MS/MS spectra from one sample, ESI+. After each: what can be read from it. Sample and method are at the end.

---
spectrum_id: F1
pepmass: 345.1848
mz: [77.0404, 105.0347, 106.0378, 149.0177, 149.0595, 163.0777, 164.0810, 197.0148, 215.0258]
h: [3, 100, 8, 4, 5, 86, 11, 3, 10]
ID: Ion formula probably C15H31NaO5P+. This scan alone may not settle the call. Retention 6.5 min.
Ranked candidates for C15H31O5P [M+Na]+: butyl 3-dibutoxyphosphorylpropanoate, CCCCOC(=O)CCP(=O)(OCCCC)OCCCC, p=0.29; butyl 2-dibutoxyphosphorylpropanoate, CCCCOC(=O)C(C)P(=O)(OCCCC)OCCCC, p=0.04; none of these, p=0.67

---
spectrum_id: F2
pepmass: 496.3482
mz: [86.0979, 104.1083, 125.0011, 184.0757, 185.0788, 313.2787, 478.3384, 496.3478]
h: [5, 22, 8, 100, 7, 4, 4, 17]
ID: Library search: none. Ranked ion formulas (unconfirmed): C24H50NO9+, score 0.87. Small ions: 104.1083 C5H14NO+, 86.0979 C5H12N+. Commonly read as 104.1083 (choline), though other structures fit. Retention 6.5 min.

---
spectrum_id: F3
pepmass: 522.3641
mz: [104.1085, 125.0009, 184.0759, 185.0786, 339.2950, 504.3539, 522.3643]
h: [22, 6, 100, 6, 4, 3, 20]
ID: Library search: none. Ranked ion formulas (unconfirmed): C26H52NO9+, score 0.89. If right, neutral C26H51NO9, [M+H]+. Small ions: 104.1085 C5H14NO+. Commonly read as 104.1085 (choline), though other structures fit. Retention 6.7 min.

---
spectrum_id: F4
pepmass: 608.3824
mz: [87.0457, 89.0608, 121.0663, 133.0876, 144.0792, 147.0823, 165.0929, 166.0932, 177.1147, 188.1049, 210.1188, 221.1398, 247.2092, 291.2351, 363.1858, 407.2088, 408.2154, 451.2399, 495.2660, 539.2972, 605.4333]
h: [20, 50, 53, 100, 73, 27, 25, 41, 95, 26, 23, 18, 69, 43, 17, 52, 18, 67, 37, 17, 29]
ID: Ion formula probably C26H58NO14+. This scan alone may not settle the call. Retention 6.9 min.

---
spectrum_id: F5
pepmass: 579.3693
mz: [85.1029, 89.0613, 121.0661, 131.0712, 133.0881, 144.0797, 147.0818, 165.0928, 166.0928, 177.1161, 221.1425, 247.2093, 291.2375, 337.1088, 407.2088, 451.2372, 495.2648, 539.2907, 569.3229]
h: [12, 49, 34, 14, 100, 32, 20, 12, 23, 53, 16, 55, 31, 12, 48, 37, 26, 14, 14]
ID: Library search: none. No formula scored well. Small ions: 89.0613 C4H9O2+, 85.1029 C6H13+. Commonly read as 89.0613 (polyethylene glycol unit), though other structures fit. Retention 6.9 min.

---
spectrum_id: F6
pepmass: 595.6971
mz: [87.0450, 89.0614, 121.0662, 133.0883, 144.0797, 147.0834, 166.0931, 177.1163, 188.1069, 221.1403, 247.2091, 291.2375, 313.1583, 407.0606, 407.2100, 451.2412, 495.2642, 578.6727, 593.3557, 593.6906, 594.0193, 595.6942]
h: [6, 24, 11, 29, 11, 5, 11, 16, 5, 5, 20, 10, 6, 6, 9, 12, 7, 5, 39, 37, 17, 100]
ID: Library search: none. No formula scored well. Precursor loses NH3 to 578.6727. Small ions: 89.0614 C4H9O2+, 87.0450 C4H7O2+. Commonly read as 89.0614 (polyethylene glycol unit), though other structures fit. Retention 6.9 min.

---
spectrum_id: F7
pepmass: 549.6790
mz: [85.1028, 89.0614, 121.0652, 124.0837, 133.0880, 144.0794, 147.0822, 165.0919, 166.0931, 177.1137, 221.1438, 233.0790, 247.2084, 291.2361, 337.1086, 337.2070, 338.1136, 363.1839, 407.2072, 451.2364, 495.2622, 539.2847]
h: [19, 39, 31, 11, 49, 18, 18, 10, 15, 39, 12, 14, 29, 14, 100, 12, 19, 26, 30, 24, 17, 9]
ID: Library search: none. No formula scored well. Small ions: 89.0614 C4H9O2+, 85.1028 C6H13+. Commonly read as 89.0614 (polyethylene glycol unit), though other structures fit. Retention 6.9 min.

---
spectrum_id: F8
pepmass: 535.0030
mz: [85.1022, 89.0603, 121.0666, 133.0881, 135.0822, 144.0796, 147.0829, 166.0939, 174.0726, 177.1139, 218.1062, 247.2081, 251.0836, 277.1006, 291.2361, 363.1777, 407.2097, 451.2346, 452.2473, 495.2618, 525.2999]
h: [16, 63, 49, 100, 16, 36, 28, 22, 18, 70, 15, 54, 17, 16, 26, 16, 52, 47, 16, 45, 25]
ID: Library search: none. No formula scored well. Small ions: 89.0603 C4H9O2+, 85.1022 C6H13+. Commonly read as 89.0603 (polyethylene glycol unit), though other structures fit. Retention 6.9 min.

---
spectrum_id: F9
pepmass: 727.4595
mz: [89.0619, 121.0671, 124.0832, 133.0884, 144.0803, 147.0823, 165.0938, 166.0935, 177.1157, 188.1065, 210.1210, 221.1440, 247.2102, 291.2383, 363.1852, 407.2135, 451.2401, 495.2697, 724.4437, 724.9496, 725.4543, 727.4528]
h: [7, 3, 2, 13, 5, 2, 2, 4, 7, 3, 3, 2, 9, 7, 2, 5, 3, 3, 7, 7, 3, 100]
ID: Ion formula probably C37H68NaO12+. This ion alone may not settle the call. Retention 6.9 min.

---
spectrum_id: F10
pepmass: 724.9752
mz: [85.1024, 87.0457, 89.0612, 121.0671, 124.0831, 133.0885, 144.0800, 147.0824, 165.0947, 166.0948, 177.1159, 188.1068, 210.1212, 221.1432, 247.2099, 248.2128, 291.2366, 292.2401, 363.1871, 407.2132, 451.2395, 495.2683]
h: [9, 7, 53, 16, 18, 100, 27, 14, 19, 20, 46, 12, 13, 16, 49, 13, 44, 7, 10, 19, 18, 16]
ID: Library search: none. No formula scored well. Small ions: 89.0612 C4H9O2+, 87.0457 C4H7O2+, 85.1024 C6H13+. Commonly read as 89.0612 (polyethylene glycol unit), though other structures fit. Retention 6.9 min.

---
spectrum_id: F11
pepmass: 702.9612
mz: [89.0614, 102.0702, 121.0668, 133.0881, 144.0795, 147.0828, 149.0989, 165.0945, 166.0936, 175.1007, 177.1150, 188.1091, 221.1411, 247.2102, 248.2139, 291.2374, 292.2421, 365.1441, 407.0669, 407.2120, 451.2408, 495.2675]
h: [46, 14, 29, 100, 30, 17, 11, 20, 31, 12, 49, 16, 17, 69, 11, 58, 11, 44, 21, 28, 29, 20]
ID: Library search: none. No formula scored well. Small ions: 89.0614 C4H9O2+. Commonly read as 89.0614 (polyethylene glycol unit), though other structures fit. Retention 6.9 min.

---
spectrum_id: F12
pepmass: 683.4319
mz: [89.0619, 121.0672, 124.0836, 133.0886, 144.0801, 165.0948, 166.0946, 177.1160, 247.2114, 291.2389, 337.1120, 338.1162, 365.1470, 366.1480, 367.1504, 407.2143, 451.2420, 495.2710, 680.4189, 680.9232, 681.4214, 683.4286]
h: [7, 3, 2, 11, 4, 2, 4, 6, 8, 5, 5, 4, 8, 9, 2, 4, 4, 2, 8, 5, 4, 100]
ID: Ion formula probably C35H64NaO11+. This scan alone may not settle the call. Retention 7.0 min.

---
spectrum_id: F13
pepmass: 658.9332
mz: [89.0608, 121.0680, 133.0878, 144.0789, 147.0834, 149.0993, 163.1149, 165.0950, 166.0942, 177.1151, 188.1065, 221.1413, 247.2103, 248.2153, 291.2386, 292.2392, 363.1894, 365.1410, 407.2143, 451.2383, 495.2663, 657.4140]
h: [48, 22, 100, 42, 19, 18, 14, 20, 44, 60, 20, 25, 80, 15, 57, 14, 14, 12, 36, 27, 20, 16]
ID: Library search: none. No formula scored well. Small ions: 89.0608 C4H9O2+. Commonly read as 89.0608 (polyethylene glycol unit), though other structures fit. Retention 7.0 min.

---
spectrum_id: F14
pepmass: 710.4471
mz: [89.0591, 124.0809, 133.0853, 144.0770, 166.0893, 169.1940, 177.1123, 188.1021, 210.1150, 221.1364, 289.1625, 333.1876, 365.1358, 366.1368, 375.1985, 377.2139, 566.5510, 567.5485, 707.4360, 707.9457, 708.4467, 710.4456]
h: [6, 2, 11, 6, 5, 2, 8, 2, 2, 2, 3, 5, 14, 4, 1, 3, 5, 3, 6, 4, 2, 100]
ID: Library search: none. No formula scored well. Small ions: 169.1940 C12H25+, 89.0591 C4H9O2+. Commonly read as 89.0591 (polyethylene glycol unit), though other structures fit. Retention 7.1 min.

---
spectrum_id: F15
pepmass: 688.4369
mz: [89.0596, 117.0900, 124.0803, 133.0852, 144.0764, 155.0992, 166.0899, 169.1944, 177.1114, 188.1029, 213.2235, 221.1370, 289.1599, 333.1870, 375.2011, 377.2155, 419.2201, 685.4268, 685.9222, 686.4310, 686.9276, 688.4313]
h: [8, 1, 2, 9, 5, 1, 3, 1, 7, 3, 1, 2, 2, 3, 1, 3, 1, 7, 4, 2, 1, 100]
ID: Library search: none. No formula scored well. Small ions: 169.1944 C12H25+, 89.0596 C4H9O2+. Commonly read as 89.0596 (polyethylene glycol unit), though other structures fit. Retention 7.1 min.

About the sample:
Species: Homo sapiens
MS platform: maXis
Preparation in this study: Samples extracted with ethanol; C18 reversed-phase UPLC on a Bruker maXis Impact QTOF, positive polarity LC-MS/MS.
Material: feces
Clinical group: healthy late preterm infant
Method: C18 RP-UPLC maXis Impact positive mode
Keywords: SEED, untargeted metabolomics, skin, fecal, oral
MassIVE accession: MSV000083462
